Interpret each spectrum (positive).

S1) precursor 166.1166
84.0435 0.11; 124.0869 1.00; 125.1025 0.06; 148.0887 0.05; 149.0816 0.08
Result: Tentative composition C8H13N4+. What was isolated is the M+1 isotope of that ion. Estimated probability 0.64. Elutes at 9.8 min.

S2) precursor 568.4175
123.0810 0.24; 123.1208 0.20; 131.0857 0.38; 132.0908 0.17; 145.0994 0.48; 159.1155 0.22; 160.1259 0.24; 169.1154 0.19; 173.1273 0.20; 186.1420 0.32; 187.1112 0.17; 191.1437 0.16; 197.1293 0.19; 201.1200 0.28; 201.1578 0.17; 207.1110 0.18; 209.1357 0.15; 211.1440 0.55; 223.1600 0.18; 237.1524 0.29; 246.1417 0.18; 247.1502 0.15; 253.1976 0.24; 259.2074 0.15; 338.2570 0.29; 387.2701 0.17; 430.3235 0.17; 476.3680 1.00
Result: Fragments with one fitting formula: 131.0857 C10H11+, 123.0810 C8H11O+. Elutes at 8.5 min.

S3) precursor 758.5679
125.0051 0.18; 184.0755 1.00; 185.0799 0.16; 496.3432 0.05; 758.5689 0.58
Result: Likely the lipid PC 34:2 (C42H80NO8P, [M+H]+). Estimated probability 0.87. Elutes at 8.5 min.
Fragment ions: 184.0755 C12H10NO+; 758.5689 precursor

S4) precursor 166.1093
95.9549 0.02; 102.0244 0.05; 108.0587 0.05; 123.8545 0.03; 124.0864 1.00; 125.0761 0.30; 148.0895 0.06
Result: Fragments with one fitting formula: 124.0864 C6H10N3+. Candidate ion formulas, none certain: C7H12N5+ 0.10. Elutes at 9.6 min.

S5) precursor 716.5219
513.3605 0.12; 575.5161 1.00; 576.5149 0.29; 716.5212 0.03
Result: Tentative composition C39H75NO8P+. Estimated probability 0.81. Elutes at 8.3 min.
Fragment ions: 575.5161 C34H72O4P+; 716.5212 precursor

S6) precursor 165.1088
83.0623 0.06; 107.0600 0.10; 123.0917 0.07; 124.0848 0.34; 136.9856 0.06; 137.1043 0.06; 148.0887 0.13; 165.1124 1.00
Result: No annotation. Elutes at 9.4 min.

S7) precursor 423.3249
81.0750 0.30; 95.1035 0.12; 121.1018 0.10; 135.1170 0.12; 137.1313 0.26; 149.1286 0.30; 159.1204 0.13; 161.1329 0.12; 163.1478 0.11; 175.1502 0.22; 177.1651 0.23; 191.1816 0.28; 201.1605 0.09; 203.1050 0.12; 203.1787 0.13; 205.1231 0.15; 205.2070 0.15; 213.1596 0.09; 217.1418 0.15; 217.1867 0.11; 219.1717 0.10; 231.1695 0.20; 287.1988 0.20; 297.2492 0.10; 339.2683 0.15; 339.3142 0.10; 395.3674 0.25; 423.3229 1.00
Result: Tentative composition C29H43O2+. Elutes at 8.2 min.

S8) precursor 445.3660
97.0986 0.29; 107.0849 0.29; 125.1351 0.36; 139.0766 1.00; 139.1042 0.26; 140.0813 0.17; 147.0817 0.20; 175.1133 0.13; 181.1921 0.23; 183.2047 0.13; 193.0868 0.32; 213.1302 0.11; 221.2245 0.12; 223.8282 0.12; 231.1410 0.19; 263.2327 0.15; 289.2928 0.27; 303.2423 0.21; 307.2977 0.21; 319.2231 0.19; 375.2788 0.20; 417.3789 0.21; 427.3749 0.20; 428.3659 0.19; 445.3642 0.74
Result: Tentative composition C29H49O3+. A better scan would help confirm this. Elutes at 9.1 min.

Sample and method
Organism or sample type: Rosmarinus officinalis
Acquired on: Maxis II qTOF
Sample: method: Maxis II qTOF; material: leaf; setting: plant zone 9
Study: Rosmarinus officinalis - Rosemary plant - 3D molecular cartography
MassIVE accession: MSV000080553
